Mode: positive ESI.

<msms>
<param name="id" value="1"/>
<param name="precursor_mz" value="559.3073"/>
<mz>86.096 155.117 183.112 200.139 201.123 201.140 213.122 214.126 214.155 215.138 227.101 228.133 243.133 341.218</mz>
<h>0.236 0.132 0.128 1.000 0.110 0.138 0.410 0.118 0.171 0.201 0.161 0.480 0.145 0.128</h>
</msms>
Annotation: C24H43N6O9+; most likely C24H42N6O9 as [M+H]+. No structure assigned. (p = 0.89). Elutes at 3.6 min.
Peak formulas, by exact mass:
  215.138: C10H19N2O3+
  214.155: C10H20N3O2+
  213.122: C8H15N5O2+•
  201.123: C9H17N2O3+
  200.139: C9H18N3O2+
  183.112: C9H15N2O2+
  155.117: C8H15N2O+
  86.096: C5H12N+

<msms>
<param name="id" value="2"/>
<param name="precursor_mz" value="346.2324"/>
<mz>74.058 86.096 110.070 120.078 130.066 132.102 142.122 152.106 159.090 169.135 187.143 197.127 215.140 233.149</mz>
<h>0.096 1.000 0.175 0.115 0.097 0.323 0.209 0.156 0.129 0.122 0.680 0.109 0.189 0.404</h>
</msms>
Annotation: C16H32N3O5+; most likely C16H31N3O5 as [M+H]+. No structure assigned. This scan alone may not settle the call. (p = 0.87). Elutes at 3.7 min.
Peak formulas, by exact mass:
  233.149: C10H21N2O4+
  215.140: C10H19N2O3+
  142.122: C8H16NO+
  132.102: C6H14NO2+
  86.096: C5H12N+

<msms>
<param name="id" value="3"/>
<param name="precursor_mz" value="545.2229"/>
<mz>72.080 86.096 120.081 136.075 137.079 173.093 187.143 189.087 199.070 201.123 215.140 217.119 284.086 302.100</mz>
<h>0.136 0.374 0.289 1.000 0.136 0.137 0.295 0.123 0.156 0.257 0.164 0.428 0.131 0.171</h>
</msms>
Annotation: Tentative composition C26H33N4O9+. This scan alone may not settle the call. (p = 0.74). Elutes at 3.7 min.
Peak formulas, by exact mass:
  217.119: C9H17N2O4+
  201.123: C9H17N2O3+
  189.087: C7H13N2O4+
  136.075: C8H10NO+
  120.081: C8H10N+
  86.096: C5H12N+
  72.080: C4H10N+

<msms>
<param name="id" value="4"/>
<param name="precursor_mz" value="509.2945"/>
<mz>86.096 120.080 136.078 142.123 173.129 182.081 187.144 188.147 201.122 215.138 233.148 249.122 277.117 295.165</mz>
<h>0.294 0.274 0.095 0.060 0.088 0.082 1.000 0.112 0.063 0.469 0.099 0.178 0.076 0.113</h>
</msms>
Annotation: C25H41N4O7+; most likely C25H40N4O7 as [M+H]+. No structure assigned. (p = 0.88). Elutes at 3.7 min.
Peak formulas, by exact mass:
  295.165: C15H23N2O4+
  277.117: C14H17N2O4+
  215.138: C10H19N2O3+
  187.144: C9H19N2O2+
  182.081: C9H12NO3+
  173.129: C8H17N2O2+
  142.123: C8H16NO+
  120.080: C8H10N+
  86.096: C5H12N+

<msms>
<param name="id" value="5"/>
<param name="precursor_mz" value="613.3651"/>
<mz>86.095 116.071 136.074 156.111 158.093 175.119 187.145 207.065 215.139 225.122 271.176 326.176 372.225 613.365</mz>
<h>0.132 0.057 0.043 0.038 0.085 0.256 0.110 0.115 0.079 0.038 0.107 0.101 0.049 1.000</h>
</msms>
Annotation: C27H49N8O8+; most likely C27H48N8O8 as [M+H]+. No structure assigned. (p = 0.89). Elutes at 3.8 min.
Peak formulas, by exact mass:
  613.365: precursor
  372.225: C16H30N5O5+
  326.176: C20H24NO3+
  271.176: C12H23N4O3+
  225.122: C9H15N5O2+•
  215.139: C10H19N2O3+
  207.065: C11H11O4+
  187.145: C9H19N2O2+
  175.119: C6H15N4O2+
  158.093: C6H12N3O2+
  116.071: C5H10NO2+
  86.095: C5H12N+

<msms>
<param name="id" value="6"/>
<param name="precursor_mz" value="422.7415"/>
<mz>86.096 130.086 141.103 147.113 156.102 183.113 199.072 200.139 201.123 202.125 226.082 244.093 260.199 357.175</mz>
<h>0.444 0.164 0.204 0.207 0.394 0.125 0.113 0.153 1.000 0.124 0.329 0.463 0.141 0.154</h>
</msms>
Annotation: Small ions: 156.102 C8H14NO2+, 147.113 C6H15N2O2+, 141.103 C7H13N2O+, 130.086 C6H12NO2+, 86.096 C5H12N+. Often a marker: 86.096 (leucine or isoleucine immonium); isomers are possible. Elutes at 3.8 min.

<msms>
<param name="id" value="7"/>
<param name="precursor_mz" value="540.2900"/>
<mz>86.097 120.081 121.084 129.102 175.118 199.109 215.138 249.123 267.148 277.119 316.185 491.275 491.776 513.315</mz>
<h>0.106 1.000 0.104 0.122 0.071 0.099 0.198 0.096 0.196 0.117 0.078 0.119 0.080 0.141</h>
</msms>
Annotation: Small ions: 129.102 C6H13N2O+, 120.081 C8H10N+, 86.097 C5H12N+. Often a marker: 120.081 (phenylalanine immonium); isomers are possible. Elutes at 3.8 min.

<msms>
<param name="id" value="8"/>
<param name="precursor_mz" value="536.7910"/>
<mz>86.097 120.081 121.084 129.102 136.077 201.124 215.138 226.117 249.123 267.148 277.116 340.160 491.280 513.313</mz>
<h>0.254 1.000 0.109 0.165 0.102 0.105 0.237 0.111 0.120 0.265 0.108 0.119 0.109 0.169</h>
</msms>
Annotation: Small ions: 120.081 C8H10N+, 86.097 C5H12N+. Often a marker: 120.081 (phenylalanine immonium), 86.097 (leucine or isoleucine immonium); isomers are possible. Elutes at 3.8 min.

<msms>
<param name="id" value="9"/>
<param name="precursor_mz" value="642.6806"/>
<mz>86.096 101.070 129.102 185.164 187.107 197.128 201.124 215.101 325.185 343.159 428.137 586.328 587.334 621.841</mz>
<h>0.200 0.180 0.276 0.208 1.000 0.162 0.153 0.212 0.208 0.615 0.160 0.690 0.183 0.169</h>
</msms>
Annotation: Small ions: 101.070 C4H9N2O+, 86.096 C5H12N+. Often a marker: 86.096 (leucine or isoleucine immonium); isomers are possible. Elutes at 3.8 min.

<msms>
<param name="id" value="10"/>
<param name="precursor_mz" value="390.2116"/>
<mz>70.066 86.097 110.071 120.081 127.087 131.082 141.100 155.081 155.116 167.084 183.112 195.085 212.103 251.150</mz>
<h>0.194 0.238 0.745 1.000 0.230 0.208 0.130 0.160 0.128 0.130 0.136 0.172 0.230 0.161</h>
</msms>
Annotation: Small ions: 127.087 C6H11N2O+, 120.081 C8H10N+, 110.071 C5H8N3+, 86.097 C5H12N+, 70.066 C4H8N+. Often a marker: 120.081 (phenylalanine immonium), 110.071 (histidine immonium), 86.097 (leucine or isoleucine immonium); isomers are possible. Elutes at 3.8 min.

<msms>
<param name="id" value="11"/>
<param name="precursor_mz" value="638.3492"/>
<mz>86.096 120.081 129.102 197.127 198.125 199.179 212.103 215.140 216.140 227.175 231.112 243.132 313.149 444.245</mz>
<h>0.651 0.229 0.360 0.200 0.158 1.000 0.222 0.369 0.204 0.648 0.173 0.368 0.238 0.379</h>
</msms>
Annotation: Small ions: 120.081 C8H10N+, 86.096 C5H12N+. Often a marker: 120.081 (phenylalanine immonium), 86.096 (leucine or isoleucine immonium); isomers are possible. Elutes at 3.9 min.

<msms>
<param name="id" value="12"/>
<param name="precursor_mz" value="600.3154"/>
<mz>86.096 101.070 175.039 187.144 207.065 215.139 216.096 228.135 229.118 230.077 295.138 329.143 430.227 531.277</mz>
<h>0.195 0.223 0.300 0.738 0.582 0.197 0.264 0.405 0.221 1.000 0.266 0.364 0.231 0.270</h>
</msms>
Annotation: Small ions: 86.096 C5H12N+. Often a marker: 86.096 (leucine or isoleucine immonium); isomers are possible. Elutes at 3.9 min.

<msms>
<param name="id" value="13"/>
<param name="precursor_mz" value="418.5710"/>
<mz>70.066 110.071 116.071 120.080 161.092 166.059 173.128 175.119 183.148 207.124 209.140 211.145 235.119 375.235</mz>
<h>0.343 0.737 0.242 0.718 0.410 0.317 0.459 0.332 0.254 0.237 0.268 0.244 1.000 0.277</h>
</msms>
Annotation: Small ions: 161.092 C6H13N2O3+, 120.080 C8H10N+, 116.071 C5H10NO2+, 110.071 C5H8N3+. Often a marker: 120.080 (phenylalanine immonium), 110.071 (histidine immonium); isomers are possible. Elutes at 4.0 min.

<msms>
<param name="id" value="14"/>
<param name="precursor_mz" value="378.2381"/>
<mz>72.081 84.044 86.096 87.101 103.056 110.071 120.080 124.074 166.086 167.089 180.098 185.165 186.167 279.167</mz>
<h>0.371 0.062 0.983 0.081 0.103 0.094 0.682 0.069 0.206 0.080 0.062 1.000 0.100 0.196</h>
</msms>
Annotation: Tentatively Val-Ile-Phe, CCC(C)C(NC(=O)C(N)C(C)C)C(=O)NC(Cc1ccccc1)C(=O)O or a related isomer (C20H31N3O4, [M+H]+). (p = 0.52). Elutes at 4.0 min.
Peak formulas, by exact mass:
  185.165: C10H21N2O+
  180.098: C5H14N3O4+
  166.086: C9H12NO2+
  120.080: C8H10N+
  110.071: C5H8N3+
  86.096: C5H12N+
  84.044: C4H6NO+
  72.081: C4H10N+
Ranked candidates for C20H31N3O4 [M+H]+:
  Val-Leu-Phe, CC(C)CC(NC(=O)C(N)C(C)C)C(=O)NC(Cc1ccccc1)C(=O)O: 0.19
  Val-Ile-Phe, CCC(C)C(NC(=O)C(N)C(C)C)C(=O)NC(Cc1ccccc1)C(=O)O: 0.08
  not listed: 0.73

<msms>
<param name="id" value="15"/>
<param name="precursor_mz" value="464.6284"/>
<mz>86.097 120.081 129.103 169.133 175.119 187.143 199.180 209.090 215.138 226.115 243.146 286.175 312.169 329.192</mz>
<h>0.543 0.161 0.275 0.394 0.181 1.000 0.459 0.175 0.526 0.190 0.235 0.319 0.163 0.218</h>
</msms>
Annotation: Small ions: 129.103 C6H13N2O+, 120.081 C8H10N+, 86.097 C5H12N+. Often a marker: 120.081 (phenylalanine immonium), 86.097 (leucine or isoleucine immonium); isomers are possible. Elutes at 4.0 min.

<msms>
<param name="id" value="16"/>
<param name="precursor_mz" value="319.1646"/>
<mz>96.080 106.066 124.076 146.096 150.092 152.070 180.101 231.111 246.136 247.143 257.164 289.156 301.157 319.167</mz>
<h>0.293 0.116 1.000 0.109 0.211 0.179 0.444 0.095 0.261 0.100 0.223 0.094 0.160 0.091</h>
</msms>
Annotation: Tentative composition C17H23N2O4+. (p = 0.69). Elutes at 4.0 min.
Peak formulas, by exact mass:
  319.167: precursor
  257.164: C16H21N2O+ loss of CH2O3
  247.143: C14H19N2O2+ loss of C3H4O2
  246.136: C14H18N2O2+•
  180.101: C10H14NO2+
  152.070: C8H10NO2+
  150.092: C9H12NO+
  146.096: C10H12N+
  124.076: C7H10NO+
  106.066: C7H8N+
  96.080: C6H10N+

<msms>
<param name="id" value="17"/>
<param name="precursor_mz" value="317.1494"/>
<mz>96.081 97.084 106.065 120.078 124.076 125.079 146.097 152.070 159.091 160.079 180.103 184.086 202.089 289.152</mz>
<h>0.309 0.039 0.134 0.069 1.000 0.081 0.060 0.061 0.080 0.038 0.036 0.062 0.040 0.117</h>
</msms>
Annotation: C17H21N2O4+; most likely C17H20N2O4 as [M+H]+. No structure assigned. Class: Carboxylic acids and derivatives. (p = 0.90). Elutes at 4.0 min.
Peak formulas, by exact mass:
  159.091: C10H11N2+
  152.070: C8H10NO2+
  146.097: C10H12N+
  124.076: C7H10NO+
  106.065: C7H8N+
  96.081: C6H10N+

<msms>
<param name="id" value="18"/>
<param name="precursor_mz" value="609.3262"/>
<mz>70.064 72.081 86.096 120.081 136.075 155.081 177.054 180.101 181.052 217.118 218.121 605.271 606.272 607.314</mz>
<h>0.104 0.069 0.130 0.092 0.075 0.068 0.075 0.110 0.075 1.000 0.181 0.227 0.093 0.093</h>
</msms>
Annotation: Tentative composition C33H45N4O7+. This scan alone may not settle the call. (p = 0.72). Elutes at 4.0 min.
Peak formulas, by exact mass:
  217.118: C9H17N2O4+
  180.101: C10H14NO2+
  177.054: C10H9O3+
  155.081: C7H11N2O2+
  136.075: C8H10NO+
  120.081: C8H10N+
  86.096: C5H12N+
  72.081: C4H10N+
  70.064: C4H8N+

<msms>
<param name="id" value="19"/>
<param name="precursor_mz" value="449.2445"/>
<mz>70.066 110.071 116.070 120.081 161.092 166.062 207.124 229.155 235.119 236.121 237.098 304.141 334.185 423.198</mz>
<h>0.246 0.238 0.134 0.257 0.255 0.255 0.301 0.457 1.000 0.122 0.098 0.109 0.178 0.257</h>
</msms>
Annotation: Likely magnesium adduct ion: MgC17H37N4O8+. (p = 0.81). Elutes at 4.0 min.

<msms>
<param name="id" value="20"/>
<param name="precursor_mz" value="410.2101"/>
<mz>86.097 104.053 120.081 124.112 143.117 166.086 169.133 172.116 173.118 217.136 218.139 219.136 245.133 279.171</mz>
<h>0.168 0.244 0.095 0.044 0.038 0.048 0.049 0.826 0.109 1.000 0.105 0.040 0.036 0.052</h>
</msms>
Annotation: C20H32N3O4S+; most likely C20H31N3O4S as [M+H]+. No structure assigned. (p = 1.00). Elutes at 4.0 min.
Peak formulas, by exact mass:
  279.171: C15H23N2O3+
  217.136: C10H21N2OS+
  172.116: C9H18NS+
  169.133: C9H17N2O+
  166.086: C9H12NO2+
  124.112: C8H14N+
  120.081: C8H10N+
  104.053: C4H10NS+
  86.097: C5H12N+
Ranked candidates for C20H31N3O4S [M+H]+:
  Met-Leu-Phe acetate salt, CSCCC(N)C(=O)NC(CC(C)C)C(=O)NC(Cc1ccccc1)C(=O)O: 0.30
  Met-Ile-Phe, CCC(C)C(NC(=O)C(N)CCSC)C(=O)NC(Cc1ccccc1)C(=O)O: 0.10
  not listed: 0.60

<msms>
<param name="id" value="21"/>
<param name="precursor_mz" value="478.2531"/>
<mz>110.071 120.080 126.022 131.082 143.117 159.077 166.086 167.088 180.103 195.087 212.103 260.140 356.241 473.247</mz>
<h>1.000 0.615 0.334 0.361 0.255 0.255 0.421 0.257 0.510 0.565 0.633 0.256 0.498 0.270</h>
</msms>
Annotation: Small ions: 159.077 C6H11N2O3+, 120.080 C8H10N+, 110.071 C5H8N3+. Often a marker: 120.080 (phenylalanine immonium), 110.071 (histidine immonium); isomers are possible. Elutes at 4.1 min.

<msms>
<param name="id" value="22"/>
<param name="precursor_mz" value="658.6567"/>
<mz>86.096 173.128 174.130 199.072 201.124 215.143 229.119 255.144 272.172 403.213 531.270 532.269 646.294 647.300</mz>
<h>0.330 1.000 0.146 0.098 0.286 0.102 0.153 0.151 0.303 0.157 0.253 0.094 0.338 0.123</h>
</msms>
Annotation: Small ions: 86.096 C5H12N+. Elutes at 4.2 min.

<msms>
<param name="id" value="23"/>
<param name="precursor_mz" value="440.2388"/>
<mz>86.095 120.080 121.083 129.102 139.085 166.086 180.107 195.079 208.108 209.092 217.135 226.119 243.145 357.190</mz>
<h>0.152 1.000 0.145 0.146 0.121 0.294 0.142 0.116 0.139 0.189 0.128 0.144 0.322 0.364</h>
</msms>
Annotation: Small ions: 120.080 C8H10N+. Often a marker: 120.080 (phenylalanine immonium); isomers are possible. Elutes at 4.2 min.

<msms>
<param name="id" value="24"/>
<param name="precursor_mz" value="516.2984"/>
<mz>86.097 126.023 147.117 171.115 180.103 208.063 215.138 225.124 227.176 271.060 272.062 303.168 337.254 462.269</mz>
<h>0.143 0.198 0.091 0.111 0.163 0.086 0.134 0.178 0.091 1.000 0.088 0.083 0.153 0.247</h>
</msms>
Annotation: Composition C26H46NO7S+; not identified further. This scan alone may not settle the call. Elutes at 4.2 min.

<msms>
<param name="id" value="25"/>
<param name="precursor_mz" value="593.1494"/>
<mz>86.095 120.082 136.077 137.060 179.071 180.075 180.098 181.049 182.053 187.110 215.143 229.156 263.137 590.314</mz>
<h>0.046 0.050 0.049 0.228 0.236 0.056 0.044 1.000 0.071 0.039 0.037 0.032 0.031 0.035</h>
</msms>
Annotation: Tentative composition C27H29O15+. This ion alone may not settle the call. (p = 0.65). Elutes at 4.2 min.
Peak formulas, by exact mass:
  181.049: C9H9O4+
  179.071: C10H11O3+
  137.060: C8H9O2+

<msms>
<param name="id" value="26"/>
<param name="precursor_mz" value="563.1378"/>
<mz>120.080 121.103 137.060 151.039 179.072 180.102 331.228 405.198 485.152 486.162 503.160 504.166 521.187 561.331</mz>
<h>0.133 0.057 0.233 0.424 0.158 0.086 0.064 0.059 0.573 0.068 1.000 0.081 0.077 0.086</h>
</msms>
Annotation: Small ions: 137.060 C8H9O2+, 120.080 C8H10N+. Elutes at 4.3 min.

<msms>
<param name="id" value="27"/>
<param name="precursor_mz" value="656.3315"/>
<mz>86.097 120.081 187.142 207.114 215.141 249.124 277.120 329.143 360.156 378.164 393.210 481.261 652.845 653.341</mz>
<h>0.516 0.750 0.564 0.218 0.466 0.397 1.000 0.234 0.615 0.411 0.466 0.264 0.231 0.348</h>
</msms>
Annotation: Tentative composition C33H46N5O9+. This scan alone may not settle the call. (p = 0.76). Elutes at 4.4 min.
Peak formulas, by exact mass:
  378.164: C15H26N2O9+•
  360.156: C18H22N3O5+
  277.120: C17H15N3O+•
  249.124: C13H17N2O3+
  215.141: C13H17N3+•
  120.081: C8H10N+
  86.097: C5H12N+

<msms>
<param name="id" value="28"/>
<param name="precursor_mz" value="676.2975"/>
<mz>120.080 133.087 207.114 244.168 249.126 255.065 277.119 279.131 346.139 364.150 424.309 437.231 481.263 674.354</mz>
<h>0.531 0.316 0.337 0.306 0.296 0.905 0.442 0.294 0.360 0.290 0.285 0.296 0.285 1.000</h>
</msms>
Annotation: Tentative composition C35H42N5O9+. (p = 0.56). Elutes at 4.4 min.
Peak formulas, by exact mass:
  481.263: C32H35NO3+•
  364.150: C17H22N3O6+
  346.139: C17H20N3O5+
  279.131: C9H19N4O6+
  277.119: C14H17N2O4+
  255.065: C15H11O4+
  249.126: C16H15N3+•
  207.114: C11H15N2O2+
  120.080: C8H10N+

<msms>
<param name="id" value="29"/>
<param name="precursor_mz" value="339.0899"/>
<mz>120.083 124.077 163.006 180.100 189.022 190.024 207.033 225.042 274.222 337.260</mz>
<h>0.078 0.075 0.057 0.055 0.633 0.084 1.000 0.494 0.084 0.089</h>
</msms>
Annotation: Likely siloxane background ion. (p = 0.95). Elutes at 4.5 min.

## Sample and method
Species: Acinonyx jubatus
Mass spectrometer: maXis
This injection: health: unhealthy; method: C18 positive ESI maXis; time: Day 15; material: feces
Dataset: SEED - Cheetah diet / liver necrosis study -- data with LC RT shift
